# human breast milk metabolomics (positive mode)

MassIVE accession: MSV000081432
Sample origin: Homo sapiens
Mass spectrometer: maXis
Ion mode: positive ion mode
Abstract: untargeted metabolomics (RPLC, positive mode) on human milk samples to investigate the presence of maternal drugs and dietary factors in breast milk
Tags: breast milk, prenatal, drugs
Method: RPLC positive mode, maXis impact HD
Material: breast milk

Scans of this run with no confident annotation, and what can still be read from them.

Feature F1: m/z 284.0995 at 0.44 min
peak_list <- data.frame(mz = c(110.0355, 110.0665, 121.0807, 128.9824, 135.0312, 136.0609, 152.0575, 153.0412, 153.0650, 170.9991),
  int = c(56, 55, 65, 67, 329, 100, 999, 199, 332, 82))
[M+H]+ of C10H13N5O5; a weak lead is Guanosine, Nc1nc2c(ncn2C2OC(CO)C(O)C2O)c(=O)[nH]1 or something close to it. Estimated probability 0.67.
Chance of each structure for C10H13N5O5 [M+H]+: Guanosine, Nc1nc2c(ncn2C2OC(CO)C(O)C2O)c(=O)[nH]1: 0.20; Crotonoside, Nc1nc(O)nc2c1ncn2C1OC(CO)C(O)C1O: 0.05; not listed: 0.75
Assigned peaks: 153.0412 = C5H5N4O2+; 152.0575 = C5H6N5O+; 135.0312 = C5H3N4O+; 128.9824 = C4HO5+; 110.0355 = C4H4N3O+

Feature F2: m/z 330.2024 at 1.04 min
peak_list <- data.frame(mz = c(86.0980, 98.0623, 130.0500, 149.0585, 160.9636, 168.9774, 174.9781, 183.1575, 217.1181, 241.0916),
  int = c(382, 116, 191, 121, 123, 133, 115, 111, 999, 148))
Best ion formula, uncertain: C15H28N3O5+. Estimated probability 0.56.
Chance of each structure for C15H27N3O5 [M+H]+: Leu-Pro-Thr, CC(C)CC(N)C(=O)N1CCCC1C(=O)NC(C(=O)O)C(C)O: 0.14; Ile-Pro-Thr, CCC(C)C(N)C(=O)N1CCCC1C(=O)NC(C(=O)O)C(C)O: 0.08; Ile-Thr-Pro, CCC(C)C(N)C(=O)NC(C(=O)N1CCCC1C(=O)O)C(C)O: 0.08; not listed: 0.70
Assigned peaks: 217.1181 = C9H17N2O4+; 130.0500 = C5H8NO3+; 86.0980 = C5H12N+

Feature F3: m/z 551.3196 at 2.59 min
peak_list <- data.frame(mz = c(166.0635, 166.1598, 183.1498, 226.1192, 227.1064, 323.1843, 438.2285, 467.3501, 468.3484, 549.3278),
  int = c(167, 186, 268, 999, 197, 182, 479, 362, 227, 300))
Ion C26H43N6O7+, likely [M+H]+ of C26H42N6O7; structure open. Class: Polypeptides. This scan alone may not settle the call. Estimated probability 0.92.
Chance of each structure for C26H42N6O7 [M+H]+: CCC(C)C(N)C(=O)N1CCCC1C(=O)N1CCCC1C(=O)NC(CCC(N)=O)C(=O)N1CCCC1C(=O)O (in silico): 0.07; CC(C)CC(N)C(=O)N1CCCC1C(=O)N1CCCC1C(=O)NC(CCC(N)=O)C(=O)N1CCCC1C(=O)O (in silico): 0.03; not listed: 0.90
Assigned peaks: 226.1192 = C10H16N3O3+; 183.1498 = C10H19N2O+; 166.1598 = C11H20N+

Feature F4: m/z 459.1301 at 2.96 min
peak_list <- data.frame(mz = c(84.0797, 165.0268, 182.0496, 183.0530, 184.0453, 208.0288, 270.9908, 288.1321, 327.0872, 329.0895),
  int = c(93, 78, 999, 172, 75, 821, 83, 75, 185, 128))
Tentatively CSc1nc(NC(=O)NC(C(=O)O)C(C)O)c2ncn(C3OC(CO)C(O)C3O)c2n1 (C16H22N6O8S, [M+H]+). Class: Purine nucleosides. Estimated probability 0.50.
Chance of each structure for C16H22N6O8S [M+H]+: CSc1nc(NC(=O)NC(C(=O)O)C(C)O)c2ncn(C3OC(CO)C(O)C3O)c2n1: 0.50; CC(O)C(NC(=O)NC1(C)N=CC2=NC(=S)N(C3OC(CO)C(O)C3O)C2=N1)C(=O)O: 0.03; not listed: 0.47
Assigned peaks: 327.0872 = C11H15N6O4S+; 84.0797 = C5H10N+

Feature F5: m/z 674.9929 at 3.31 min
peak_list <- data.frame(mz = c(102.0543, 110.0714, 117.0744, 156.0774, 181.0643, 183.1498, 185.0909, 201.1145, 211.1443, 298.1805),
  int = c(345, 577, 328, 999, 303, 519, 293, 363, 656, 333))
By mass alone: 102.0543 C4H8NO2+. Formula: undetermined. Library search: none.

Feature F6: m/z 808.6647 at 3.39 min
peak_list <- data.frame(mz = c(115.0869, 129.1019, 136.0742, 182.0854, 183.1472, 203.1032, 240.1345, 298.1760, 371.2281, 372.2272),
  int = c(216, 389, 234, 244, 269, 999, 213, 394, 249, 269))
By mass alone: 115.0869 C5H11N2O+. Formula: undetermined. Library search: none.

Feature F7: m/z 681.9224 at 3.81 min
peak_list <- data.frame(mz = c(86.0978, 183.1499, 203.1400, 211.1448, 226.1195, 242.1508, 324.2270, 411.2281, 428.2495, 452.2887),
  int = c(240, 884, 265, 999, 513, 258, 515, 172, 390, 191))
By mass alone: 86.0978 C5H12N+. Possible markers: 86.0978 (leucine or isoleucine immonium). Formula: undetermined. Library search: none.

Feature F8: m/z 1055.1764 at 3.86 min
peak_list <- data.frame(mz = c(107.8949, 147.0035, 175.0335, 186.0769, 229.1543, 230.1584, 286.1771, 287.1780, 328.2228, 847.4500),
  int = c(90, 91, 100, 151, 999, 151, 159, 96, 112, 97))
Formula: undetermined. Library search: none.
